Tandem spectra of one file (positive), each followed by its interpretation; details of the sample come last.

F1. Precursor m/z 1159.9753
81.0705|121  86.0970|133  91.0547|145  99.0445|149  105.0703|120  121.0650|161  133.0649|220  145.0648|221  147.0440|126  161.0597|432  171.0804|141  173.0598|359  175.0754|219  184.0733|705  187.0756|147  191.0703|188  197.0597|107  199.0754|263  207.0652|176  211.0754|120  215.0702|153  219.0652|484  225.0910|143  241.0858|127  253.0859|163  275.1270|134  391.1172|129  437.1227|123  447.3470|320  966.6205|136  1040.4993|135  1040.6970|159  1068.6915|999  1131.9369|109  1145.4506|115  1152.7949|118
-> By mass alone: 105.0703 C8H9+, 99.0445 C5H7O2+, 91.0547 C7H7+, 86.0970 C5H12N+, 81.0705 C6H9+. Collision energy 25.

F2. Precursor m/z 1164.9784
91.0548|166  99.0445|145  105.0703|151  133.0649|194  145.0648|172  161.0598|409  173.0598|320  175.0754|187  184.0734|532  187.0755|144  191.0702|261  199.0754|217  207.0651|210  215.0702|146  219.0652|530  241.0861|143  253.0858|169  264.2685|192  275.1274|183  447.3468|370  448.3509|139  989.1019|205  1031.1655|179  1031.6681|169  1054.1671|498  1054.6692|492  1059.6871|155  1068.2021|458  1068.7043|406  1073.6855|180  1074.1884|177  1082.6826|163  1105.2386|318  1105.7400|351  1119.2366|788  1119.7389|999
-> By mass alone: 105.0703 C8H9+, 99.0445 C5H7O2+, 91.0548 C7H7+. Often a marker: 91.0548 (benzyl or tropylium); isomers are possible. Collision energy 25.

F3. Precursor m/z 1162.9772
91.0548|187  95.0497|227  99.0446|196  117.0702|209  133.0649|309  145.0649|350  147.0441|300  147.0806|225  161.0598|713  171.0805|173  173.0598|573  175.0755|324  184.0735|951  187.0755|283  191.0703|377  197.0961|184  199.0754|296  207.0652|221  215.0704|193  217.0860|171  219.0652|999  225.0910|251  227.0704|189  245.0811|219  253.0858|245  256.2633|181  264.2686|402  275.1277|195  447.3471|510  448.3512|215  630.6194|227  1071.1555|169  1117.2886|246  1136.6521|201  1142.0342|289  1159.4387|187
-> By mass alone: 99.0446 C5H7O2+, 95.0497 C6H7O+, 91.0548 C7H7+. Often a marker: 91.0548 (benzyl or tropylium); isomers are possible. Collision energy 25.

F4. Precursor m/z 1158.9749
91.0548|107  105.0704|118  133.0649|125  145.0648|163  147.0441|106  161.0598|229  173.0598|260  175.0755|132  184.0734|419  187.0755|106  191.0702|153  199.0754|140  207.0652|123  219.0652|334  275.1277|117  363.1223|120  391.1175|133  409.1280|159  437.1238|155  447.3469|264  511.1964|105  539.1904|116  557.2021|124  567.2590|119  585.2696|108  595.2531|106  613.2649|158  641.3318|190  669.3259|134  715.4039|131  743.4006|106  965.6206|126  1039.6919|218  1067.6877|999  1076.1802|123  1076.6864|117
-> By mass alone: 105.0704 C8H9+, 91.0548 C7H7+. Collision energy 25.

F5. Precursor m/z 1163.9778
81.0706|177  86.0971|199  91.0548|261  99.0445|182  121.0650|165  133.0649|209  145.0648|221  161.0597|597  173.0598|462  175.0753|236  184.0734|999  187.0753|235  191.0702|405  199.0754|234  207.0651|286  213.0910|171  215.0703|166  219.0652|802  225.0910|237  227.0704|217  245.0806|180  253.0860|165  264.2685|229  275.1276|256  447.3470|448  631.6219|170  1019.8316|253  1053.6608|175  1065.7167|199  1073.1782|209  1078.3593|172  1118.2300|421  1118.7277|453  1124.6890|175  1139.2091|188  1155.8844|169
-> By mass alone: 99.0445 C5H7O2+, 91.0548 C7H7+, 86.0971 C5H12N+, 81.0706 C6H9+. Often a marker: 91.0548 (benzyl or tropylium); isomers are possible. Collision energy 25.

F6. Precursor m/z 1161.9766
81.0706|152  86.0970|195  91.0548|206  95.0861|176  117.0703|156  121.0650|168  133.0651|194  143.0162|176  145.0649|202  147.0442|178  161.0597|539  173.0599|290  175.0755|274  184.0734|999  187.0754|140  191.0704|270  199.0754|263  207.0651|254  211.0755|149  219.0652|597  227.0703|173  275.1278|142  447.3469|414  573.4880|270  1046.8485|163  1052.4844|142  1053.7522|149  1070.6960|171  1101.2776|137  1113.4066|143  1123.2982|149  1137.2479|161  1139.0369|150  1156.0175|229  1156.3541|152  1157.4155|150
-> By mass alone: 117.0703 C9H9+, 95.0861 C7H11+, 91.0548 C7H7+, 86.0970 C5H12N+, 81.0706 C6H9+. Often a marker: 91.0548 (benzyl or tropylium); isomers are possible. Collision energy 25.

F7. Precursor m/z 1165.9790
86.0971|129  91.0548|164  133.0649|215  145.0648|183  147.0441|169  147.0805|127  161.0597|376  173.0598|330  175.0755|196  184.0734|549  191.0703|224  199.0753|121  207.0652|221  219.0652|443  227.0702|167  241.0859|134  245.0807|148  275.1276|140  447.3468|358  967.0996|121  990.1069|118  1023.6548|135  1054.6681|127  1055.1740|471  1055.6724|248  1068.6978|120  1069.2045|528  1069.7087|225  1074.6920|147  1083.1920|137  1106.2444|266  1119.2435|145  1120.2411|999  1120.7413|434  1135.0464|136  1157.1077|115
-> By mass alone: 91.0548 C7H7+, 86.0971 C5H12N+. Often a marker: 91.0548 (benzyl or tropylium); isomers are possible. Collision energy 25.

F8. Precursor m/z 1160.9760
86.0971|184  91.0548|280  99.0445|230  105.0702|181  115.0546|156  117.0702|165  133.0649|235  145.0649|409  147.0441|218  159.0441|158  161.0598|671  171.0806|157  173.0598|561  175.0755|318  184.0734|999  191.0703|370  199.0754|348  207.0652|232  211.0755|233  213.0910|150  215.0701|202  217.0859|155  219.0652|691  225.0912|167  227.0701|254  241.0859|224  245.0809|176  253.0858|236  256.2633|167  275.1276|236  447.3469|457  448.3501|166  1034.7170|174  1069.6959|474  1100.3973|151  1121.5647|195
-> By mass alone: 115.0546 C9H7+, 105.0702 C8H9+, 99.0445 C5H7O2+, 91.0548 C7H7+, 86.0971 C5H12N+. Often a marker: 91.0548 (benzyl or tropylium); isomers are possible. Collision energy 25.

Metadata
Source: Mus musculus
MS platform: Thermo Q Exactive Plus Orbitrap
Sample metadata: dose: 100 mg/kg body weight weekly; time: 12 weeks; treatment: 500 nm polystyrene microplastic; material: liver; condition: 500 nm; sample source: Liver
Dataset: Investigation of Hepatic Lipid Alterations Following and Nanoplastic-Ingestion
